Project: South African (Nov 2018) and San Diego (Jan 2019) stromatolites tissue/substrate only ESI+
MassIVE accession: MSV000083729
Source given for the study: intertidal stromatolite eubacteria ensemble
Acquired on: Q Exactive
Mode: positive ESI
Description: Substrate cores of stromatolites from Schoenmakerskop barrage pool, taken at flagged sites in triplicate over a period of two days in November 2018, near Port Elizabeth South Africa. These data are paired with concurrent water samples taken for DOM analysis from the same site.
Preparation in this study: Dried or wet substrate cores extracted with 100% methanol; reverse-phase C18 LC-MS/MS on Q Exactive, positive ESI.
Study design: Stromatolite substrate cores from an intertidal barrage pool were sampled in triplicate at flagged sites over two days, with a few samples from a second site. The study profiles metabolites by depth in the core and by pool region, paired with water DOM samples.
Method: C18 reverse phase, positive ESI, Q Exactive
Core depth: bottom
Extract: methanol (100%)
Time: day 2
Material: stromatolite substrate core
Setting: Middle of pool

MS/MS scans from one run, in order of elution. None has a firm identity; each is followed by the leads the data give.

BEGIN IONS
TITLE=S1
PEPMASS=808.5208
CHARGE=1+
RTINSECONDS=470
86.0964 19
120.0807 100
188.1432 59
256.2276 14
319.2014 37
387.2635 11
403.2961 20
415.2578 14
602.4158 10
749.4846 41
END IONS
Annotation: By mass alone: 120.0807 C8H10N+, 86.0964 C5H12N+.

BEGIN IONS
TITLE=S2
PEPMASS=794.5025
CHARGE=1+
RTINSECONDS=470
86.0965 11 C5H12N+
120.0807 100 C8H10N+
188.1431 52 C13H18N+
256.2267 13 C15H30NO2+
319.2009 30 C18H27N2O3+
387.2636 9 C23H35N2O3+
403.2947 17 C24H39N2O3+
415.2594 10 C24H35N2O4+
602.4153 10
749.4865 28 C43H65N4O7+ (loss of CH3NO)
END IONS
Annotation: C44H68N5O8+; most likely C44H64N4O8 as [M+NH4]+. No structure assigned.

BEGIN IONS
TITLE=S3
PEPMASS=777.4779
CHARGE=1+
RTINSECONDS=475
86.0964 12 C5H12N+
120.0808 100 C8H10N+
188.1434 57 C13H18N+
234.1492 7 C14H20NO2+
256.2289 9
319.2013 18 C18H27N2O3+
387.2652 8 C23H35N2O3+
403.2976 14
415.2593 11 C24H35N2O4+
749.4852 21 C43H65N4O7+ (loss of CO)
END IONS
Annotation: C44H65N4O8+; most likely C44H64N4O8 as [M+H]+. No structure assigned.

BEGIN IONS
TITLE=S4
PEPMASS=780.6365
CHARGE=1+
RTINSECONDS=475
118.0862 15 C5H12NO2+
120.0808 9 C8H10N+
188.1418 6
252.1442 85 C10H22NO6+
436.3760 6 C27H50NO3+
454.3904 8 C27H52NO4+
498.3810 38 C28H52NO6+
516.3883 52 C28H54NO7+
540.9401 6
780.6357 100 precursor
END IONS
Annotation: Best ion formula, uncertain: C46H86NO8+.

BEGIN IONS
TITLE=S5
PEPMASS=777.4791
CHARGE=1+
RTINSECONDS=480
86.0966 12 C5H12N+
105.0697 9 C8H9+
120.0807 100 C8H10N+
174.1270 16 C12H16N+
188.1430 43 C13H18N+
305.1861 26 C17H25N2O3+
319.2013 10 C18H27N2O3+
403.2936 9 C24H39N2O3+
417.3117 10 C25H41N2O3+
749.4852 30 C43H65N4O7+ (loss of CO)
END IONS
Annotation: Best ion formula, uncertain: C44H65N4O8+.

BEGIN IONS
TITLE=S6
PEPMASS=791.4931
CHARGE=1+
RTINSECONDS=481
86.0963 15 C5H12N+
120.0807 100 C8H10N+
188.1432 49 C13H18N+
234.1492 11 C14H20NO2+
256.2272 11 C15H30NO2+
333.2160 20 C19H29N2O3+
401.2794 7 C24H37N2O3+
403.2960 14 C24H39N2O3+
499.3521 7 C30H47N2O4+
763.4980 14 C44H67N4O7+ (loss of CO)
END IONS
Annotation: C45H67N4O8+; most likely C45H66N4O8 as [M+H]+. No structure assigned.

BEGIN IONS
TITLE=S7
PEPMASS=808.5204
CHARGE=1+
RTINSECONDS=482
86.0965 12 C5H12N+
120.0807 100 C8H10N+
174.1274 19 C12H16N+
188.1431 40 C13H18N+
305.1856 16 C17H25N2O3+
333.2157 12
359.2339 10 C21H31N2O3+
403.2955 8 C24H39N2O3+
417.3101 9 C25H41N2O3+
749.4860 18 C43H65N4O7+ (loss of C2H5NO)
END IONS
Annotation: Best ion formula, uncertain: C45H70N5O8+. This ion alone may not settle the call.

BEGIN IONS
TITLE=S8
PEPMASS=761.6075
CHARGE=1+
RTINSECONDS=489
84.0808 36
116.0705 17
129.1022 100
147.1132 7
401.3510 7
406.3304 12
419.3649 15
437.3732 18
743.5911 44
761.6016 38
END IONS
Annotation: By mass alone: 116.0705 C5H10NO2+, 84.0808 C5H10N+.
